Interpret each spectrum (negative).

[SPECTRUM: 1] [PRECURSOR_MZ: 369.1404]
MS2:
59.0138 74.02 [C2H3O2-]
71.0139 75.78 [C3H3O2-]
73.0295 31.10 [C3H5O2-]
83.0138 13.70 [C4H3O2-]
85.0296 39.99 [C4H5O2-]
89.0245 28.91 [C3H5O3-]
101.0245 78.22 [C4H5O3-]
112.0405 16.00
113.0246 29.81 [C5H5O3-]
123.0454 22.40 [C7H7O2-]
150.0323 30.10 [C8H6O3-•]
151.0402 100.00 [C8H7O3-]
161.0458 34.40 [C6H9O5-]
184.9767 13.60
190.0878 13.40
207.0873 24.69 [C8H15O6- (loss of C6H10O5)]
226.9875 15.41
237.0981 56.79 [C9H17O7- (loss of C5H8O4)]
248.9609 13.90
313.0930 33.11
342.9662 58.89
369.1407 69.48 [C14H25O11- (precursor)]
//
Likely formula C14H26O11 ([M-H]-, ion C14H25O11-). Energy setting: 27.5.
Possible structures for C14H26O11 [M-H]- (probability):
- CCOC1OC(CO)C(O)C(O)C1OC1OC(CO)C(O)C(O)C1O (0.13)
- COC1OC(CO)C(O)C(OC2OC(CO)C(OC)C(O)C2O)C1O (0.05)
- alpha-Man3Me-(1->4)-Man3Me, COC1C(O)C(CO)OC(OC2C(CO)OC(O)C(O)C2OC)C1O (0.03)
- not listed (0.79)

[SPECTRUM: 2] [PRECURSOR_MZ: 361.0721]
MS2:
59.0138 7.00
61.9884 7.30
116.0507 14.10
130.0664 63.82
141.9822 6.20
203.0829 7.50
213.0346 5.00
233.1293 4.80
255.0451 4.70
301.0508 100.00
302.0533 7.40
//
Candidate ion formulas, none certain: C15H19Cl2N2O4- (score 0.13, explains 93%). Precursor loses C2H4O2 to 301.0508. Small ions: 130.0664 C9H8N-, 116.0507 C8H6N-, 59.0138 C2H3O2-. Energy setting: 27.5.

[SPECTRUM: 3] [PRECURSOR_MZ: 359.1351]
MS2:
59.0139 100.00 [C2H3O2-]
71.0140 6.20 [C3H3O2-]
123.0091 13.60
137.0611 56.98 [C8H9O2-]
138.0324 17.00 [C7H6O3-•]
153.0555 5.30 [C8H9O3-]
161.0459 9.30 [C6H9O5- (loss of C10H14O4)]
182.0223 12.10 [C8H6O5-•]
197.0456 34.69 [C9H9O5- (loss of C7H14O4)]
//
[M+CH3COO]- of C14H20O7; a weak lead is OCCc1ccc(OC2OC(CO)C(O)C(O)C2O)cc1 or something close to it. Energy setting: 27.5.
Possible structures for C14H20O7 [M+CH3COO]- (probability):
- OCCc1ccc(OC2OC(CO)C(O)C(O)C2O)cc1 (0.66)
- not listed (0.34)

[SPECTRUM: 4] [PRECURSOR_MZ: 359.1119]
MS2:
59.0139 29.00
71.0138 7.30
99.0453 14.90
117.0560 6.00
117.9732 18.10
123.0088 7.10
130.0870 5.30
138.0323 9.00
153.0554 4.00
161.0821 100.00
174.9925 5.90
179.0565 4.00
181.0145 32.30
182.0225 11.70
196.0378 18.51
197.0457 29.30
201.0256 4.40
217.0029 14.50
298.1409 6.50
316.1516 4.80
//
Small ions: 117.0560 C5H9O3-, 99.0453 C5H7O2-, 71.0138 C3H3O2-, 59.0139 C2H3O2-. Energy setting: 27.5.

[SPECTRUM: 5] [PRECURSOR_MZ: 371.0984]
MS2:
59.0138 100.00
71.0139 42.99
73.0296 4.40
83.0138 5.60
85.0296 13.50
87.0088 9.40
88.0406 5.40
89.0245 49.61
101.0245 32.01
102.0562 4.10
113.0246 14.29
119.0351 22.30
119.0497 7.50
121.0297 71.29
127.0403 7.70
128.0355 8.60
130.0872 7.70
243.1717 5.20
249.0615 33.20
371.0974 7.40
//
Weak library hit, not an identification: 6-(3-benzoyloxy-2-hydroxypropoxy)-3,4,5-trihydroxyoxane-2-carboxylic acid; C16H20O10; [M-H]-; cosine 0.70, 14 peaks. Small ions: 128.0355 C5H6NO3-, 127.0403 C6H7O3-, 113.0246 C5H5O3-, 101.0245 C4H5O3-, 89.0245 C3H5O3-, 88.0406 C3H6NO2-, 87.0088 C3H3O3-, 85.0296 C4H5O2-, 83.0138 C4H3O2-, 71.0139 C3H3O2-, 59.0138 C2H3O2-. Energy setting: 27.5.

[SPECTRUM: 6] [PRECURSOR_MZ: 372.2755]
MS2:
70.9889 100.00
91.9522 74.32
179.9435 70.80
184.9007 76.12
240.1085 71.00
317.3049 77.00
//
Best ion formula, uncertain: C20H38NO5-. Much of the strong signal is not assigned to this ion. Energy setting: 27.5.

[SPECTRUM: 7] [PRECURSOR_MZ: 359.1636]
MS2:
59.0138 100.00 [C2H3O2-]
103.8729 28.44
199.1337 48.63 [C11H19O3- (loss of C7H9ClO2)]
201.0816 32.79
217.0027 82.32
236.2959 36.06
251.1283 48.32 [C14H19O4- (loss of C4H9ClO)]
287.1666 37.89 [C18H23O3- (loss of H5ClO2)]
298.1998 32.57
305.1761 63.96 [C18H25O4- (loss of H3ClO)]
323.1858 58.74 [C18H27O5- (loss of HCl)]
//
Best ion formula, uncertain: C18H28ClO5-. Energy setting: 27.5.

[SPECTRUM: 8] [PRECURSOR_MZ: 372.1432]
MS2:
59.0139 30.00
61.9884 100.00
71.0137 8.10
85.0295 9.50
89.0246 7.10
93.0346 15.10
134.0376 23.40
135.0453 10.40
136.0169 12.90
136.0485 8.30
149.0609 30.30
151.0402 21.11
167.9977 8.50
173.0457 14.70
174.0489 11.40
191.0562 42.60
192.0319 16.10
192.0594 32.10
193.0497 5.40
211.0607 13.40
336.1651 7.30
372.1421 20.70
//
Small ions: 93.0346 C6H5O-, 89.0246 C3H5O3-, 85.0295 C4H5O2-, 71.0137 C3H3O2-, 59.0139 C2H3O2-. Energy setting: 27.5.

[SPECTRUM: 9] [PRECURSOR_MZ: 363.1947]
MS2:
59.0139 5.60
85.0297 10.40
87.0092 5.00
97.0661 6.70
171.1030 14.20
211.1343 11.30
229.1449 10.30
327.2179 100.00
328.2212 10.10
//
Precursor loses HCl to 327.2179. Small ions: 171.1030 C9H15O3-, 97.0661 C6H9O-, 85.0297 C4H5O2-, 59.0139 C2H3O2-. Energy setting: 27.5.

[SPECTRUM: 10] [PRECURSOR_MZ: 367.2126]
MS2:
59.0138 6.90 [C2H3O2-]
249.1860 100.00 [C16H25O2- (loss of C4H6O4)]
250.1894 10.10
//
Likely formula C20H32O6 ([M-H]-, ion C20H31O6-). Energy setting: 27.5.

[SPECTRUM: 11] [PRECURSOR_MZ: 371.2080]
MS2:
57.0345 9.30 [C3H5O-]
59.0139 12.20 [C2H3O2-]
71.0502 35.89 [C4H7O-]
81.0345 14.79 [C5H5O-]
95.0505 14.10 [C6H7O-]
97.0659 17.20 [C6H9O-]
111.0454 17.10 [C6H7O2-]
123.0818 24.60 [C8H11O-]
125.0973 70.12 [C8H13O-]
151.0769 30.69 [C9H11O2-]
167.0713 28.71 [C9H11O3-]
171.1022 23.30 [C9H15O3-]
202.9923 15.41
213.1134 16.39 [C11H17O4- (loss of C8H14O3)]
215.1290 60.99 [C11H19O4- (loss of C8H12O3)]
249.1128 17.50
265.1435 11.60
285.1493 28.91 [C18H21O3- (loss of CH10O4)]
303.1612 67.09 [C18H23O4- (loss of CH8O3)]
321.1713 100.00 [C18H25O5- (loss of CH6O2)]
322.1747 8.70
339.0091 8.70
//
Best ion formula, uncertain: C19H31O7-. Energy setting: 27.5.

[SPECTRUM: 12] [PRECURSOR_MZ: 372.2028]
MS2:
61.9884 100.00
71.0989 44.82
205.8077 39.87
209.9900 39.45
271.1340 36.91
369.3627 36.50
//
Best ion formula, uncertain: C18H30NO7-. Much of the strong signal is not assigned to this ion. Energy setting: 27.5.

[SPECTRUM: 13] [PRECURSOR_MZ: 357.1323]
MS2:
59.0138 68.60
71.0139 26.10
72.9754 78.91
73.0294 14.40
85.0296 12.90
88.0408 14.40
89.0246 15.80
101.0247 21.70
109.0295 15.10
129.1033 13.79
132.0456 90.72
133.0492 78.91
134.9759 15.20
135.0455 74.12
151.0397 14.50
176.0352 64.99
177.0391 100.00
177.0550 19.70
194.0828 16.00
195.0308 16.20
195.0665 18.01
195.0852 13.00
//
Small ions: 129.1033 C6H13N2O-, 109.0295 C6H5O2-, 101.0247 C4H5O3-, 89.0246 C3H5O3-, 88.0408 C3H6NO2-, 85.0296 C4H5O2-, 73.0294 C3H5O2-, 71.0139 C3H3O2-, 59.0138 C2H3O2-. Energy setting: 27.5.

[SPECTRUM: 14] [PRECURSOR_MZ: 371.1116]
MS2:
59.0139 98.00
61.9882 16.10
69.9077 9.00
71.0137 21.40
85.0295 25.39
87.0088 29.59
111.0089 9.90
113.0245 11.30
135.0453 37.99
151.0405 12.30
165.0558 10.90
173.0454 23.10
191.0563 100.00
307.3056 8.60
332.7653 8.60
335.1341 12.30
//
Small ions: 113.0245 C5H5O3-, 111.0089 C5H3O3-, 87.0088 C3H3O3-, 85.0295 C4H5O2-, 71.0137 C3H3O2-, 59.0139 C2H3O2-. Energy setting: 27.5.

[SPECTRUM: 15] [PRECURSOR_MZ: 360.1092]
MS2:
107.0141 8.00
133.0170 30.40
135.0089 13.90
136.0405 9.00 [C7H6NO2-]
148.0042 14.90
148.0406 7.90 [C8H6NO2-]
165.0068 7.00
180.0304 37.30 [C8H6NO4- (loss of C10H12O3)]
195.0538 27.10 [C9H9NO4-•]
211.0275 6.40
255.0171 10.20
283.0125 33.11
298.0359 78.91 [C15H8NO6- (loss of C3H10O)]
299.0393 8.60
313.0594 100.00 [C16H11NO6-•]
314.0629 11.10
315.0385 9.50
328.0828 93.21 [C17H14NO6- (loss of CH4O)]
329.0863 7.60
330.0621 23.60 [C16H12NO7- (loss of C2H6)]
345.0855 56.69 [C17H15NO7-•]
360.1090 36.89 [C18H18NO7- (precursor)]
//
Likely formula C18H19NO7 ([M-H]-, ion C18H18NO7-). Energy setting: 27.5.
Possible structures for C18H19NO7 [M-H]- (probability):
- Neoplaether, COC(=O)c1cc(O)cc(OC)c1Oc1cc(C)cc(OC)c1C(N)=O (0.14)
- not listed (0.86)

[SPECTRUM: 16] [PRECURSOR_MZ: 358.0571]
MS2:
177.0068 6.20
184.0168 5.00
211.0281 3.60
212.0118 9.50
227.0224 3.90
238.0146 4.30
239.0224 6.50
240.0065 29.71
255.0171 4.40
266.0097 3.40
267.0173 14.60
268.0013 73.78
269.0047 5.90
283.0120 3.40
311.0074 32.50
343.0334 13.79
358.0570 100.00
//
Candidate ion formulas, none certain: C17H12NO8- (score 0.85, explains 91%). If right, neutral C17H13NO8, [M-H]-. Energy setting: 27.5.

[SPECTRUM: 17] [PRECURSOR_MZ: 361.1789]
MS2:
59.0138 15.30 [C2H3O2-]
61.9180 6.40
97.0662 7.70 [C6H9O-]
125.0974 61.18 [C8H13O-]
137.0969 33.20 [C9H13O-]
169.0611 9.60
202.9875 11.30
307.1916 100.00 [C18H27O4- (loss of H3ClO)]
308.1941 8.30
325.2031 49.39 [C18H29O5- (loss of HCl)]
//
Best ion formula, uncertain: C18H30ClO5-. Energy setting: 27.5.

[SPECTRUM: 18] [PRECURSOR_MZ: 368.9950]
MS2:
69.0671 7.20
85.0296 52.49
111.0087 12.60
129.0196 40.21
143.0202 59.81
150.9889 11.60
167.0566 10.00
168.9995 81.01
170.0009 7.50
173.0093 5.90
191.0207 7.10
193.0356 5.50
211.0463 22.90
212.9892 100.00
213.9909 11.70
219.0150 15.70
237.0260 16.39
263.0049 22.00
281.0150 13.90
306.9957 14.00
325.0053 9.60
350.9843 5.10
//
Candidate ion formulas, none certain: C10H9O15- (score 0.89, explains 85%). If right, neutral C10H10O15, [M-H]-. If C10H9O15-: main product ions: 350.9843 C10H7O14-, 325.0053 C9H9O13-, 306.9957 C9H7O12-, 281.0150 C8H9O11-, 263.0049 C8H7O10-, 237.0260 C7H9O9-, 219.0150 C7H7O8-, 212.9892 C4H5O10-, 191.0207 C6H7O7-, 173.0093 C6H5O6-, 168.9995 C3H5O8-, 150.9889 C3H3O7-, 129.0196 C5H5O4-, 111.0087 C5H3O3-, 85.0296 C4H5O2-. Energy setting: 27.5.

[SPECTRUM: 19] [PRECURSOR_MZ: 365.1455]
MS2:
57.0345 100.00 [C3H5O-]
59.0139 84.52 [C2H3O2-]
71.0138 11.80 [C3H3O2-]
73.0296 4.60 [C3H5O2-]
85.0297 6.60 [C4H5O2-]
89.0245 4.00 [C3H5O3-]
99.0453 73.78 [C5H7O2-]
101.0245 26.71 [C4H5O3-]
113.0245 4.30 [C5H5O3-]
125.0247 19.80 [C6H5O3-]
161.0458 4.50 [C6H9O5-]
221.1033 22.20 [C9H17O6- (loss of C6H8O4)]
//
[M-H]- of C15H26O10; a weak lead is CC(C)OC1OC(COC(=O)CC(C)(O)CC(=O)O)C(O)C(O)C1O or something close to it. Energy setting: 27.5.
Possible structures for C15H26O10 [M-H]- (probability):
- CC(C)OC1OC(COC(=O)CC(C)(O)CC(=O)O)C(O)C(O)C1O (0.26)
- CC(C)OC1OC(CO)C(OC(=O)CC(C)(O)CC(=O)O)C(O)C1O (0.08)
- not listed (0.66)

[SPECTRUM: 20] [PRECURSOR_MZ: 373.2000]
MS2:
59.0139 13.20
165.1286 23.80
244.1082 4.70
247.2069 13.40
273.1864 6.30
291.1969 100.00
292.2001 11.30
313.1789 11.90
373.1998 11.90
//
Precursor loses C2H4O2 to 313.1789. Small ions: 165.1286 C11H17O-, 59.0139 C2H3O2-. Energy setting: 27.5.

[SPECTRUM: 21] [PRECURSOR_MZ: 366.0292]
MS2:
79.9574 15.91
106.0301 11.40 [C6H4NO-]
107.0378 4.20
118.0300 52.78 [C7H4NO-]
134.0252 9.00 [C7H4NO2-]
151.0280 11.60 [C7H5NO3-•]
166.0511 71.00 [C8H8NO3- (loss of C7H4O5S)]
209.0482 23.10 [C13H7NO2-•]
210.0559 14.60 [C13H8NO2- (loss of C2H4O6S)]
213.9819 4.60 [C7H4NO5S- (loss of C8H8O3)]
246.0079 81.69 [C8H8NO6S- (loss of C7H4O2)]
247.0103 5.50
254.0462 71.39 [C14H8NO4- (loss of CH4O4S)]
255.0492 4.80
268.0619 49.51 [C15H10NO4- (loss of H2O4S)]
269.0652 5.80
286.0723 77.29 [C15H12NO5- (loss of SO3)]
287.0755 7.90
366.0292 100.00 [C15H12NO8S- (precursor)]
//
Best ion formula, uncertain: C15H12NO8S-. Energy setting: 27.5.

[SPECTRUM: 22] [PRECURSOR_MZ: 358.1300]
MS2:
59.0138 41.41 [C2H3O2-]
71.0139 25.10 [C3H3O2-]
81.0348 8.80 [C5H5O-]
83.0503 23.71 [C5H7O-]
85.0295 11.60 [C4H5O2-]
89.0245 13.70 [C3H5O3-]
101.0244 10.90 [C4H5O3-]
111.0089 10.00 [C5H3O3-]
113.0245 10.00 [C5H5O3-]
137.0242 7.00 [C7H5O3-]
161.0452 6.80 [C6H9O5- (loss of C13H11NO)]
169.0662 9.90 [C12H9O- (loss of C7H11NO5)]
178.0142 11.80
178.0510 8.20 [C9H8NO3- (loss of C10H12O3)]
182.0225 11.40 [C8H6O5-•]
197.0608 100.00 [C13H9O2- (loss of C6H11NO4)]
198.0641 8.00
255.1268 63.62 [C16H17NO2-•]
256.1290 7.90
269.1151 9.60
270.1501 58.30 [C17H20NO2- (loss of C2O4)]
314.1381 22.50
//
Best ion formula, uncertain: C19H20NO6-. Energy setting: 27.5.

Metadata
Study organism: Aconitum carmichaelii
Acquired on: Q Exactive
Title: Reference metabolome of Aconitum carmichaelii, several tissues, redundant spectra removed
